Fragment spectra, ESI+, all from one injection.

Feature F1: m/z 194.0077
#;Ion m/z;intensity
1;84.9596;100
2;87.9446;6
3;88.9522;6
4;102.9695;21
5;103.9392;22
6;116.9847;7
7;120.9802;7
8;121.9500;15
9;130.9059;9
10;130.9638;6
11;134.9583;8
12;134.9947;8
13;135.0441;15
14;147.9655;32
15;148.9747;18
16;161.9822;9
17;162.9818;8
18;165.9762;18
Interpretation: Reads as inorganic or metal-containing ion. (p = 0.80). Elutes at 13.2 min.

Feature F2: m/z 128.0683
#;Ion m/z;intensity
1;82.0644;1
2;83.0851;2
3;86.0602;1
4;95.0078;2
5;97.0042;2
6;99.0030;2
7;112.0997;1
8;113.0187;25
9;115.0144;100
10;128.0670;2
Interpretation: Composition C4H11NNaO2+; not identified further. This ion alone may not settle the call. Much of the strong signal is not assigned to this ion. Elutes at 13.2 min.

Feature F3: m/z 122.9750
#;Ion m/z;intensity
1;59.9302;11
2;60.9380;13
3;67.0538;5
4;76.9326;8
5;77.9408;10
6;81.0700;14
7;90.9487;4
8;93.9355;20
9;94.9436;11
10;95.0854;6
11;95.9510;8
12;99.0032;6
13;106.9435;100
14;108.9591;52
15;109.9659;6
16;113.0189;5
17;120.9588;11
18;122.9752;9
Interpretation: Reads as inorganic or metal-containing ion. (p = 0.80). Elutes at 13.2 min.

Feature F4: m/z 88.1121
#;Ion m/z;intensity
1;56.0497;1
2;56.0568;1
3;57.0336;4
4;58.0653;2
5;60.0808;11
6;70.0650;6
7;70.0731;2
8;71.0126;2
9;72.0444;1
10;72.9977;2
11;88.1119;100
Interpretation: Ion C5H14N+, likely [M+H]+ of C5H13N; structure open. Elutes at 13.2 min.

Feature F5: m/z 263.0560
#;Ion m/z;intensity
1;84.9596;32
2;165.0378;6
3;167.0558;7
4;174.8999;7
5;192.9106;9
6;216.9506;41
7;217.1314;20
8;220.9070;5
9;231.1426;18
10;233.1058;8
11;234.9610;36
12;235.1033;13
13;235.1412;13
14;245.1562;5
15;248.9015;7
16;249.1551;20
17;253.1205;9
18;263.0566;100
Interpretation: Reads as inorganic or metal-containing ion. This scan alone may not settle the call. (p = 0.78). Elutes at 13.2 min.

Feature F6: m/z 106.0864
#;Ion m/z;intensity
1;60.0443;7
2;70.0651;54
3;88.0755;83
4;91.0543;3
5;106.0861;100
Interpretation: [M+H]+ of C4H11NO2; probably Diethanolamine, OCCNCCO or a near isomer. Likely class: Organonitrogen compounds. (p = 0.87). Elutes at 13.2 min.
Assigned peaks: 106.0861 = C4H12NO2+ precursor; 88.0755 = C4H10NO+ loss of H2O; 70.0651 = C4H8N+ loss of 2 H2O; 60.0443 = C2H6NO+ loss of C2H6O
Possible structures for C4H11NO2 [M+H]+ (probability): Diethanolamine, OCCNCCO (0.46); none of these (0.54)

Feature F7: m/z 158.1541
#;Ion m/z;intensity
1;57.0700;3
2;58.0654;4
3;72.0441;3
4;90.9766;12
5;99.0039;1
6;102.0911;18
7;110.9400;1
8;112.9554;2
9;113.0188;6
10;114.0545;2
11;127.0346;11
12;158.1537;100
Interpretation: Tentative composition C9H20NO+. Elutes at 13.2 min.

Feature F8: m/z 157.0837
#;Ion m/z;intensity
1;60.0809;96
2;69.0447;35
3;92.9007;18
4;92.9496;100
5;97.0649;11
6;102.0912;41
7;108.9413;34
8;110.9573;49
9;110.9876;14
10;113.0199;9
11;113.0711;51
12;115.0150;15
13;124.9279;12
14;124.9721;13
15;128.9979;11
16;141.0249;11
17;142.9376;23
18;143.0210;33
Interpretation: Unassigned. Elutes at 13.2 min.

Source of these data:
Species: Mus musculus
Mass spectrometer: Q Exactive HF
Material: pancreatic islets
Title: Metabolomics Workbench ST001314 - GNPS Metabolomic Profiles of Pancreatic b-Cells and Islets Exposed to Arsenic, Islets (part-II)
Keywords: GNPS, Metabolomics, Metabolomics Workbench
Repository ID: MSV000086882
